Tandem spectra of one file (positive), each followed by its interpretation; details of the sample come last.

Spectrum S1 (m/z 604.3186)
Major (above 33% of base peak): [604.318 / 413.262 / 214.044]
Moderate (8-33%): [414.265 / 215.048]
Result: Ion formula probably C34H47NNaO7+. (p = 0.64). Eluted at 373 s.
Structure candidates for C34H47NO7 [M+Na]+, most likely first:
- 23% CC(CCC(=O)O)C1CCC2C3C(O)CC4CC(OC(=O)CC5C(=O)Nc6ccccc65)CCC4(C)C3CC(O)C12C (in silico)
- 77% other
Fragment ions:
- 604.318 = C34H47NNaO7+ (precursor)
- 214.044 = C10H9NNaO3+

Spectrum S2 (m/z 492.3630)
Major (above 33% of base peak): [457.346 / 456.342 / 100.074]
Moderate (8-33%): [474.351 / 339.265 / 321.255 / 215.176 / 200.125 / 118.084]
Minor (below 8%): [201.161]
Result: Likely Val-DCA, CC(C)C(NC(=O)CCC(C)C1CCC2C3CCC4CC(O)CCC4(C)C3CC(O)C12C)C(=O)O or a close isomer (C29H49NO5, [M+H]+). Likely class: Steroids and steroid derivatives. (p = 0.70). Eluted at 343 s.
Fragment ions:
- 474.351 = C29H48NO4+ (loss of H2O)
- 456.342 = C29H46NO3+ (loss of 2 H2O)
- 215.176 = C16H23+
- 201.161 = C15H21+
- 200.125 = C10H18NO3+
- 118.084 = C5H12NO2+
- 100.074 = C5H10NO+

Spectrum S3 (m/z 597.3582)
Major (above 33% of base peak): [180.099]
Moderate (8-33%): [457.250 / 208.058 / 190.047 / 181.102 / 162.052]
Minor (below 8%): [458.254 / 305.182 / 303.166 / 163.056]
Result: Tentatively Stercobilinogen, CCC1C(=O)NC(Cc2[nH]c(Cc3[nH]c(CC4NC(=O)C(C)C4CC)c(C)c3CCC(=O)O)c(CCC(=O)O)c2C)C1C (C33H48N4O6, [M+H]+). This scan alone may not settle the call. (p = 0.51). Eluted at 332 s.
Structure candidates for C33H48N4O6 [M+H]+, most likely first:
- 51% Stercobilinogen, CCC1C(=O)NC(Cc2[nH]c(Cc3[nH]c(CC4NC(=O)C(C)C4CC)c(C)c3CCC(=O)O)c(CCC(=O)O)c2C)C1C
- 49% other

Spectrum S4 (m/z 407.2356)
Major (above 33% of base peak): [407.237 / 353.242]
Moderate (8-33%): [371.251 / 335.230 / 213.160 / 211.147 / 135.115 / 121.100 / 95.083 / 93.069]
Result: Unassigned. Eluted at 358 s.

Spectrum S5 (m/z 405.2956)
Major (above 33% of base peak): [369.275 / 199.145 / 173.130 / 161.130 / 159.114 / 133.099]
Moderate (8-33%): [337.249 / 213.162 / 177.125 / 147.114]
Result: Likely COC(=O)CCC(C)C1CCC2C3CC(=O)C4CC(O)CCC4(C)C3CCC12C or a close isomer (C25H40O4, [M+H]+). Likely class: Steroids and steroid derivatives. (p = 0.84). Eluted at 354 s.
Structure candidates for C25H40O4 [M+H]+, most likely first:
- 24% COC(=O)CCC(C)C1CCC2C3C(=O)CC4CC(O)CCC4(C)C3CCC12C
- 8% COC(=O)CCC(C)C1CCC2C3CC(=O)C4CC(O)CCC4(C)C3CCC12C
- 68% other
Fragment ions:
- 369.275 = C25H37O2+ (loss of 2 H2O)
- 337.249 = C24H33O+ (loss of CH8O3)
- 213.162 = C16H21+
- 199.145 = C15H19+
- 177.125 = C12H17O+
- 173.130 = C13H17+
- 161.130 = C12H17+
- 159.114 = C12H15+
- 133.099 = C10H13+

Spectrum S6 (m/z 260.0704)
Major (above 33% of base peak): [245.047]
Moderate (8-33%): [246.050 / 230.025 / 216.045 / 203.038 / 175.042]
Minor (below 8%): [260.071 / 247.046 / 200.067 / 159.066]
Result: Ion C14H14NO2S+, likely [M+H]+ of C14H13NO2S; structure open. (p = 0.88). Eluted at 358 s.
Fragment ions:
- 260.071 = C14H14NO2S+ (precursor)
- 230.025 = C12H8NO2S+ (loss of C2H6)
- 216.045 = C12H10NOS+ (loss of C2H4O)
- 200.067 = C12H10NO2+ (loss of C2H4S)

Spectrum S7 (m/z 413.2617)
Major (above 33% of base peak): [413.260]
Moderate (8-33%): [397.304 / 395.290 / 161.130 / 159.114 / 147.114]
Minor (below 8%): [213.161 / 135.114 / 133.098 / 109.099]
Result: Tentatively 12-Ketolithocholic acid, CC(CCC(=O)O)C1CCC2C3CCC4CC(O)CCC4(C)C3CC(=O)C12C or a related isomer (C24H38O4, [M+Na]+). This scan alone may not settle the call. (p = 0.64). Eluted at 347 s.
Structure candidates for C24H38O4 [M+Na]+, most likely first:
- 21% 12-Ketolithocholic acid, CC(CCC(=O)O)C1CCC2C3CCC4CC(O)CCC4(C)C3CC(=O)C12C
- 16% 7alpha-hydroxy-3-oxo-5beta-cholan-24-oate, CC(CCC(=O)O)C1CCC2C3C(O)CC4CC(=O)CCC4(C)C3CCC12C
- 5% 6beta-Hydroxy-3-oxo-5beta-cholan-24-oic Acid, CC(CCC(=O)O)C1CCC2C3CC(O)C4CC(=O)CCC4(C)C3CCC12C
- 3% COC(=O)CC(C)C1CCC2C3C(O)CC4CC(=O)CCC4(C)C3CCC12C
- 3% 3beta-Hydroxy-11-oxo-5beta-cholan-24-oic Acid, CC(CCC(=O)O)C1CCC2C3CCC4CC(O)CCC4(C)C3C(=O)CC12C
- 52% other

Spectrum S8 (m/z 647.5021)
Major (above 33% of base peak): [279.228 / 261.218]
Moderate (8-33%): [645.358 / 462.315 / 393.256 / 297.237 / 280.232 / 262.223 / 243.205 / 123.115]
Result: Ion formula probably C36H71O9+. This scan alone may not settle the call. (p = 0.65). Eluted at 369 s.
Fragment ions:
- 279.228 = C18H31O2+
- 261.218 = C18H29O+
- 123.115 = C9H15+

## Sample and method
Organism or sample type: Mus musculus
Acquired on: maXis
Preparation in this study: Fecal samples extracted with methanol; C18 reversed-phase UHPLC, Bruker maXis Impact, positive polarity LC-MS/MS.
Sample metadata: extract: methanol; method: C18 RP-UHPLC, positive mode, maXis Impact; material: feces
Dataset: SEED Mouse Fecal
